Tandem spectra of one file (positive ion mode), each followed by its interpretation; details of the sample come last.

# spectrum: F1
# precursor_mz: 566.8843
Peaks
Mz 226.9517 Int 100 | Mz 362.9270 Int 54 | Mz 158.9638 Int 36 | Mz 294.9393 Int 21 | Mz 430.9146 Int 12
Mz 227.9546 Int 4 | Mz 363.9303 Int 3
Reads as inorganic or metal-containing ion. Confidence 0.80. Retention time: 654 s.

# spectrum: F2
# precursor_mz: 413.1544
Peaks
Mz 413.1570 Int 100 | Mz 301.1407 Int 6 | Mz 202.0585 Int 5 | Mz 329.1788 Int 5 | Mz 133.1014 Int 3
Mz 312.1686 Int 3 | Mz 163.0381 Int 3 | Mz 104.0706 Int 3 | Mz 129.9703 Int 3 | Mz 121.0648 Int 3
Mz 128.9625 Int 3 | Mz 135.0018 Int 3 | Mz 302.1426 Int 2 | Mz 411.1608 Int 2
Best ion formula, uncertain: C21H26NaO7+. Retention time: 197 s.

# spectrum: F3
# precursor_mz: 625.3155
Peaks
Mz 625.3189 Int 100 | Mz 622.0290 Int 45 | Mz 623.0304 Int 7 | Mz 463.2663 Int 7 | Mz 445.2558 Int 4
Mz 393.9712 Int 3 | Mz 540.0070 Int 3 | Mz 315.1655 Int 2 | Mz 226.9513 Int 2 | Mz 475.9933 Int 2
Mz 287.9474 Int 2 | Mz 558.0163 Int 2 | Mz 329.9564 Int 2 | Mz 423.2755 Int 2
Best ion formula, uncertain: C30H50NaO12+. The call may need more than this one scan. Retention time: 370 s.

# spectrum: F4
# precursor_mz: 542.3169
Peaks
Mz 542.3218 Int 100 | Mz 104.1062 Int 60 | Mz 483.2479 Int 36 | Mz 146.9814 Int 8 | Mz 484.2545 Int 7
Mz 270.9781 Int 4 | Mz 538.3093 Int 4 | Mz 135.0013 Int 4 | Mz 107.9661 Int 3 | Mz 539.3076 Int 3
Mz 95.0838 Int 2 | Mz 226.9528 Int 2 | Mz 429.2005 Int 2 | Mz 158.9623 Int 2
Tentatively the lipid LPC 18:2 (C26H50NO7P, [M+Na]+). Confidence 0.66. Retention time: 389 s.
Assigned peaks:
  m/z 542.3218 C26H50NNaO7P+ precursor
  m/z 483.2479 C23H41NaO7P+ loss of C3H9N
  m/z 146.9814 C2H5NaO4P+
  m/z 104.1062 C5H14NO+

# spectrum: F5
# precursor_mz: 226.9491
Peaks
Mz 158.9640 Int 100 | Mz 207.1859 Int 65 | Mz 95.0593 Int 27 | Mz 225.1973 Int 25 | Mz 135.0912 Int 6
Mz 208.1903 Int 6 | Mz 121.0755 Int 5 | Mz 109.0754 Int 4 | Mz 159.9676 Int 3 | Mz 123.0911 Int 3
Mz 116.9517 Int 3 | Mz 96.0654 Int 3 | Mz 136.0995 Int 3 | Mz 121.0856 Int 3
Not annotated. Retention time: 635 s.

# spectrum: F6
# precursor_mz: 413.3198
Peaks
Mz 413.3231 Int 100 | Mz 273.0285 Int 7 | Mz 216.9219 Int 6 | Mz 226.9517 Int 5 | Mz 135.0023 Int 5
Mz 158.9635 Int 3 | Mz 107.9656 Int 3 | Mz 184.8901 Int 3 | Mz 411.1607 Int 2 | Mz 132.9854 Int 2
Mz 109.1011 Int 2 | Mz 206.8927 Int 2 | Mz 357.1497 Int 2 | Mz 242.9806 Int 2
Fragments with one fitting formula: 109.1011 C8H13+. Retention time: 525 s.

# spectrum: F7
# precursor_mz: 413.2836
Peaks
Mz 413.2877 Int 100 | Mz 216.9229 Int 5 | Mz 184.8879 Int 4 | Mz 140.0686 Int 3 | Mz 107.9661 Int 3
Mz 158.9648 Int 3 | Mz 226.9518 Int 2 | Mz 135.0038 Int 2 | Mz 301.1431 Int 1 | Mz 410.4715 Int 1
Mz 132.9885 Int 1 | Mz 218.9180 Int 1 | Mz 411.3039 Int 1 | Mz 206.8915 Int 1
Unknown. Retention time: 509 s.

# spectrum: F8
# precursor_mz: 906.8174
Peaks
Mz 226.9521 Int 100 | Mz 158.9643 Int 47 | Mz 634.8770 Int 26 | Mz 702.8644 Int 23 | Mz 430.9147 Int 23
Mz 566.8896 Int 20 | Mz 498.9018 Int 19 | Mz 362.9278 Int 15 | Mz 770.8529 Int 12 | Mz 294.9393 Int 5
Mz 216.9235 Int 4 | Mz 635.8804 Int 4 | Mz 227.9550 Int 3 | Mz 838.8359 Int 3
Reads as salt cluster ion (C13H13O26Na14+). Confidence 0.90. Retention time: 609 s.

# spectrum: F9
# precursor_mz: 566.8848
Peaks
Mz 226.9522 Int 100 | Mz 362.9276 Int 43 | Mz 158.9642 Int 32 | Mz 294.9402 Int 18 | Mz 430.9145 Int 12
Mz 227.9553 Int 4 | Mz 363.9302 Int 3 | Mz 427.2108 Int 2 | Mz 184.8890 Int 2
Reads as inorganic or metal-containing ion. Confidence 0.80. Retention time: 586 s.

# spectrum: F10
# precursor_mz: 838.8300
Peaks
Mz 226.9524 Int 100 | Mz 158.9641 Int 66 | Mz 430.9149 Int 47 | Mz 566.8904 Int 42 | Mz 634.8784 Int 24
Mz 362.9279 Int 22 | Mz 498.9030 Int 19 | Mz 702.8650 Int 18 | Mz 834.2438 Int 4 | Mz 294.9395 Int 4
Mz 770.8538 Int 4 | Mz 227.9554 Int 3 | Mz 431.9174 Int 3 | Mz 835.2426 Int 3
Reads as salt cluster ion (C12H8O20F6Na11+). Confidence 0.89. Retention time: 606 s.

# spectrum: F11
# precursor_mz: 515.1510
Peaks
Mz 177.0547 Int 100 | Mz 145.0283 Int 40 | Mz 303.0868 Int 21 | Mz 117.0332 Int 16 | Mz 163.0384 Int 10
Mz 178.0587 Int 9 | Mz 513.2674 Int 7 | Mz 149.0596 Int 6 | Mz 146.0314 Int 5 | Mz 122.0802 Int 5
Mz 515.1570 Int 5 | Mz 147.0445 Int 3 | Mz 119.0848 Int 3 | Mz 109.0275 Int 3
Best ion formula, uncertain: C26H27O11+. Confidence 0.90. Retention time: 215 s.
Possible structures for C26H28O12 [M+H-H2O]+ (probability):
  COc1cc(C=CC(=O)OC2C(O)C(O)C(O)C(OC(=O)C=Cc3ccc(O)c(OC)c3)C2O)ccc1O, p=9%
  COc1cc(C=CC(=O)OC2C(O)C(O)C(OC(=O)C=Cc3ccc(O)c(OC)c3)C(O)C2O)ccc1O, p=6%
  other, p=85%
Assigned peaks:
  m/z 515.1570 C26H27O11+ precursor
  m/z 303.0868 C16H15O6+
  m/z 177.0547 C10H9O3+
  m/z 163.0384 C9H7O3+
  m/z 149.0596 C9H9O2+
  m/z 145.0283 C9H5O2+
  m/z 117.0332 C8H5O+

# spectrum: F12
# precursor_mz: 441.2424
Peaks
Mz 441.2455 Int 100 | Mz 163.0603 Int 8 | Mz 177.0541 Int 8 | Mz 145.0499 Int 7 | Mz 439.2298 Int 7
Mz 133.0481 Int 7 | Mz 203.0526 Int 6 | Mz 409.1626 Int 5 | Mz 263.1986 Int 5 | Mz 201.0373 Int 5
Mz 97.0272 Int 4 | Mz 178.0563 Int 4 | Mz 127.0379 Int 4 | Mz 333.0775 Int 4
Not annotated. Retention time: 185 s.

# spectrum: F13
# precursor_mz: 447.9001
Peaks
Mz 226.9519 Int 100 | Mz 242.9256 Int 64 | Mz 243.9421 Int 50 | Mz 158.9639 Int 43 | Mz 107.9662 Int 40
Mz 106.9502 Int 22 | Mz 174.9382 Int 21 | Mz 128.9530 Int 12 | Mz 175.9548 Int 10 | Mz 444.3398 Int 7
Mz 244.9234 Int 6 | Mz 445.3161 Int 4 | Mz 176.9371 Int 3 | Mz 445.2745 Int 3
Reads as inorganic or metal-containing ion. Confidence 0.80. Retention time: 630 s.

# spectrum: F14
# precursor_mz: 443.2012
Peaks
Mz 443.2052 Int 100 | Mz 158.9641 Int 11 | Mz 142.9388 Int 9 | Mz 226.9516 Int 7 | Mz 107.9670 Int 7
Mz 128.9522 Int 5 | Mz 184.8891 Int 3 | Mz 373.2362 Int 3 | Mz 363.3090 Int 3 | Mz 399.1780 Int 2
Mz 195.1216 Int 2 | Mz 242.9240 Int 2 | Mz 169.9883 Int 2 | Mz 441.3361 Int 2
Not annotated. Retention time: 506 s.

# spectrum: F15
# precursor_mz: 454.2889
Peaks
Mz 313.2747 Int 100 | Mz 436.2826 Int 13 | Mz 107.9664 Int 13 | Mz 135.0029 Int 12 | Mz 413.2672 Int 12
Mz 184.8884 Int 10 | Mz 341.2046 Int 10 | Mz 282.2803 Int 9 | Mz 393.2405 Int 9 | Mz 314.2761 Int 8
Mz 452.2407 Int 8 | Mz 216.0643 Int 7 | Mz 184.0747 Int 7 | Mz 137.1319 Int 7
Ion formula C21H45NO7P+; adduct and structure open. Retention time: 395 s.

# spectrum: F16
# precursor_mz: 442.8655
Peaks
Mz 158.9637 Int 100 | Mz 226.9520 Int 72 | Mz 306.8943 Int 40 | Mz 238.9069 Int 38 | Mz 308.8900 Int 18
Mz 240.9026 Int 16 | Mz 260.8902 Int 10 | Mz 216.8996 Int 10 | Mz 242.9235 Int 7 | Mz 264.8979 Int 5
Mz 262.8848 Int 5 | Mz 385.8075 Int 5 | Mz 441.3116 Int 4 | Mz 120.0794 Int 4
Reads as inorganic or metal-containing ion. Confidence 0.80. Retention time: 680 s.

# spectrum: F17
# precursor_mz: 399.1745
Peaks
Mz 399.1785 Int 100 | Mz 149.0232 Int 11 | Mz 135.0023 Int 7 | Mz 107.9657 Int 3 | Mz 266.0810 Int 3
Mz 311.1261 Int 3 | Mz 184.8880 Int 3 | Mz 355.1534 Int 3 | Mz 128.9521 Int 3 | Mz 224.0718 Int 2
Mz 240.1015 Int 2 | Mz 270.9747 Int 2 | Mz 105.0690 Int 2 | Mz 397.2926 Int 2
Best ion formula, uncertain: C21H28NaO6+. Retention time: 493 s.

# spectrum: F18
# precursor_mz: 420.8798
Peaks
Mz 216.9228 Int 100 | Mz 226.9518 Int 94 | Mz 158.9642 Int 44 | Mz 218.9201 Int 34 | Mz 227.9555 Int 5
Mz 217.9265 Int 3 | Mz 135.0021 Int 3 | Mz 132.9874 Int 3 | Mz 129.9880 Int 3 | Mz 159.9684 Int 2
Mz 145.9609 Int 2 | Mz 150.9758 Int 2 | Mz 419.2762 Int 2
Reads as inorganic or metal-containing ion. Confidence 0.80. Retention time: 637 s.

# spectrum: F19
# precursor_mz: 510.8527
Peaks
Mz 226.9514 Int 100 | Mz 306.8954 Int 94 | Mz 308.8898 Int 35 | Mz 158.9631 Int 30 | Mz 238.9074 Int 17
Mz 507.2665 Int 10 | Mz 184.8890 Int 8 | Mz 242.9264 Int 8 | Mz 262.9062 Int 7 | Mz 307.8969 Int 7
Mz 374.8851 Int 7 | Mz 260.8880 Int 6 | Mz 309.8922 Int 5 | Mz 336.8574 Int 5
Reads as inorganic or metal-containing ion. Confidence 0.80. Retention time: 679 s.

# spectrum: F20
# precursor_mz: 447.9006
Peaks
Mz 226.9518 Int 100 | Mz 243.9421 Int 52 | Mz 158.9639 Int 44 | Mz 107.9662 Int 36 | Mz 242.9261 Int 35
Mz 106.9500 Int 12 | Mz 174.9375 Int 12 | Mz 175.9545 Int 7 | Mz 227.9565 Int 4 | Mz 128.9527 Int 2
Reads as inorganic or metal-containing ion. Confidence 0.80. Retention time: 666 s.

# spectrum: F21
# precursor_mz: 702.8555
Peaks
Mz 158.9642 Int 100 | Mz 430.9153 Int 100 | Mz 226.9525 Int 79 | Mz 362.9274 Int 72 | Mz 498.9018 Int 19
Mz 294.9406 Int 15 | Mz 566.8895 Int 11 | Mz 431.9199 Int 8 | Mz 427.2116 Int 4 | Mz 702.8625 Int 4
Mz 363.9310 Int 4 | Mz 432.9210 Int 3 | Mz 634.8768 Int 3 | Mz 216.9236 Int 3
Reads as salt cluster ion (C10H6O16F6Na9+). Confidence 0.91. Retention time: 587 s.

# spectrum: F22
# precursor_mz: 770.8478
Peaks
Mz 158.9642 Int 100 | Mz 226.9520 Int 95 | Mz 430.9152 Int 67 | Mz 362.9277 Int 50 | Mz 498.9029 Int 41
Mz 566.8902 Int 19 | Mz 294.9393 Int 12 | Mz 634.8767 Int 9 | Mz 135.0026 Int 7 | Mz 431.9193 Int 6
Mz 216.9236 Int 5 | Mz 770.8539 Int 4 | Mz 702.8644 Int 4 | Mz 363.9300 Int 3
Reads as salt cluster ion (C11H7O18F6Na10+). Confidence 0.90. Retention time: 589 s.

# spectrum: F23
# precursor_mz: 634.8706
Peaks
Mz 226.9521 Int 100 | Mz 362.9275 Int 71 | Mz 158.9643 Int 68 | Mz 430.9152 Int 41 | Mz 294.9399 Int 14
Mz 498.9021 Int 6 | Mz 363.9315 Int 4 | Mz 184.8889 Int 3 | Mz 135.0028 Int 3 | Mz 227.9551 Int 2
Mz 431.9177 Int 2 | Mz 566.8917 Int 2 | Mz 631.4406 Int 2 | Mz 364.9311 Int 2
Reads as inorganic or metal-containing ion. Confidence 0.80. Retention time: 592 s.

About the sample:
Species: Doronicum excebrum
Acquired on: maXis
Preparation in this study: Freeze-dried plant material extracted with methanol three times; analysed on a maXis qTOF mass spectrometer.
Method: maXis qTOF
Extract: methanol
Material: aerial parts
Title: Doronicum excebrum aerial and root extracts
Keywords: Plant, Extracts
